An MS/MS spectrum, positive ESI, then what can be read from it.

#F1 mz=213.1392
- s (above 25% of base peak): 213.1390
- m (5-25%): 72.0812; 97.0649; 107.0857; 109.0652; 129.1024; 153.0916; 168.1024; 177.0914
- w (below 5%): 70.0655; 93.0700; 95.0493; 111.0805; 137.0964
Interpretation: Fragments with one fitting formula: 107.0857 C8H11+, 93.0700 C7H9+. Elutes at 155 s.

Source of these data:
Source: Homo sapiens
Acquired on: Q Exactive
Treatment: hydrogen peroxide bleaching
Method: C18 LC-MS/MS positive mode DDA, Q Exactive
Material: tooth crown (enamel and dentin)
Project: phase 3 300 human teeth samples
MassIVE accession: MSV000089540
